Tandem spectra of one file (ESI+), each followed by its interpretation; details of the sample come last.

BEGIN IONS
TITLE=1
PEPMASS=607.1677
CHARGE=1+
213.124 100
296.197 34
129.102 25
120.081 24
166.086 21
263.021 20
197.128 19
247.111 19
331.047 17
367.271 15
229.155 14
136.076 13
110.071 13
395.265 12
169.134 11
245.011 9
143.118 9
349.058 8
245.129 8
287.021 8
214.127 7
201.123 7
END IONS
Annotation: Fragments with one fitting formula: 169.134 C9H17N2O+, 143.118 C7H15N2O+, 136.076 C8H10NO+, 110.071 C5H8N3+. Candidate ion formulas, none certain: C29H27N4O11+ (score 0.08, explains 91%). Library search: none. Elutes at 189 s.

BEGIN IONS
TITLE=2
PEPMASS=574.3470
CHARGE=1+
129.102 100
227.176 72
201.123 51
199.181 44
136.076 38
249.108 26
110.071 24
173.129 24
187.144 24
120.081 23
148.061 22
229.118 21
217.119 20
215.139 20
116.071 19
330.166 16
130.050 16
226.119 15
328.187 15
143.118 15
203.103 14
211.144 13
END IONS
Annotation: Fragments with one fitting formula: 173.129 C8H17N2O2+, 148.061 C5H10NO4+, 143.118 C7H15N2O+, 136.076 C8H10NO+, 130.050 C5H8NO3+, 116.071 C5H10NO2+, 110.071 C5H8N3+. Often a marker: 136.076 (tyrosine immonium), 110.071 (histidine immonium); isomers are possible. No confident formula. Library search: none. Elutes at 143 s.

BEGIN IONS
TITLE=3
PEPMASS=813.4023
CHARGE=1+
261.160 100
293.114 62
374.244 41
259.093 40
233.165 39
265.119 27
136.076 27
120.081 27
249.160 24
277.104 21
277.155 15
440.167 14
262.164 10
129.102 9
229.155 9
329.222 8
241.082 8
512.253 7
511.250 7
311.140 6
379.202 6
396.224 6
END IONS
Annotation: Fragments with one fitting formula: 136.076 C8H10NO+. Often a marker: 136.076 (tyrosine immonium); isomers are possible. No confident formula. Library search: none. Elutes at 213 s.

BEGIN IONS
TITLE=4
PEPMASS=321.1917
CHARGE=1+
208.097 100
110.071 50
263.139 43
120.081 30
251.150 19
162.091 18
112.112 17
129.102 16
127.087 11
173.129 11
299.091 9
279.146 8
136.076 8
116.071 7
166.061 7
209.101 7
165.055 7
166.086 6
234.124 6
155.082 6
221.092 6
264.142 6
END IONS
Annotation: Fragments with one fitting formula: 173.129 C8H17N2O2+, 155.082 C7H11N2O2+, 136.076 C8H10NO+, 127.087 C6H11N2O+, 116.071 C5H10NO2+, 112.112 C7H14N+, 110.071 C5H8N3+. Often a marker: 110.071 (histidine immonium); isomers are possible. Candidate ion formulas, none certain: C16H25N4O3+ (score 0.18, explains 93%). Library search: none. Elutes at 131 s.

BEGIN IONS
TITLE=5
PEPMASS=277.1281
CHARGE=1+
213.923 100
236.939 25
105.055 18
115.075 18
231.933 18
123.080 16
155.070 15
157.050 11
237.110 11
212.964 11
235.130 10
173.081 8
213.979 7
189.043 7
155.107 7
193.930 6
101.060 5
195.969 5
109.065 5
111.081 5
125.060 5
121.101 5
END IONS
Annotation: Precursor loses C6H10O5 to 115.075. Fragments with one fitting formula: 157.050 C7H9O4+, 155.107 C9H15O2+, 155.070 C8H11O3+, 123.080 C8H11O+, 115.075 C6H11O2+, 105.055 C4H9O3+, 101.060 C5H9O2+. No confident formula. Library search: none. Elutes at 241 s.

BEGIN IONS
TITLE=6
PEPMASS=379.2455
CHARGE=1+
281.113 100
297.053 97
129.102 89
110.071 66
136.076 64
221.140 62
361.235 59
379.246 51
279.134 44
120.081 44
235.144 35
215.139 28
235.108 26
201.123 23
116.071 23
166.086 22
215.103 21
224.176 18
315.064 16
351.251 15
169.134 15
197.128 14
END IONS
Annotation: Precursor loses H2O to 361.235, CO to 351.251. Fragments with one fitting formula: 169.134 C9H17N2O+, 136.076 C8H10NO+, 116.071 C5H10NO2+, 110.071 C5H8N3+. Often a marker: 136.076 (tyrosine immonium), 110.071 (histidine immonium); isomers are possible. No confident formula. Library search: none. Elutes at 120 s.

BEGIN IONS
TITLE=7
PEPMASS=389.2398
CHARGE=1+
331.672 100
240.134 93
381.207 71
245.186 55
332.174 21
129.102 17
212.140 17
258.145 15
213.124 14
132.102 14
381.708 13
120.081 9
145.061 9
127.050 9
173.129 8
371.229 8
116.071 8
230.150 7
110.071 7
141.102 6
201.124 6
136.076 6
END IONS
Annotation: Ion C17H33N4O6+, likely [M+H]+ of C17H32N4O6; structure open. (p = 0.98). Elutes at 149 s.
Annotated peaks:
  110.071 C5H8N3+
  116.071 C5H10NO2+
  127.050 C5H7N2O2+
  132.102 C6H14NO2+
  136.076 C8H10NO+
  141.102 C7H13N2O+
  145.061 C5H9N2O3+
  173.129 C8H17N2O2+
  201.124 C9H17N2O3+
  212.140 C10H18N3O2+
  213.124 C10H17N2O3+
  230.150 C10H20N3O3+
  240.134 C11H18N3O3+
  245.186 C12H25N2O3+
  258.145 C11H20N3O4+
  371.229 C17H31N4O5+ (loss of H2O)

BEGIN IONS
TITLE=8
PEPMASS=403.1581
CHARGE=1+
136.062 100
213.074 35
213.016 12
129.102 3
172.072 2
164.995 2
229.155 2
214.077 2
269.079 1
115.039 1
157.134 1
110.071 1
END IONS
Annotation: Ion formula probably C16H28NaO10+. Another ion of the same compound would help confirm this. Much of the strong signal is not assigned to this ion. Elutes at 110 s.

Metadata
Sample origin: Pseudomonas sp. GM78
Acquired on: Q Exactive
Method: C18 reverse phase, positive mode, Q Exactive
Strain: Pseudomonas sp. GM78
Extract: methanol-water (1:1)
Material: culture supernatant
Medium: R2A
Study: Populus trees 153 microbial isolates
Tags: Populus tree, Plant-microbiome
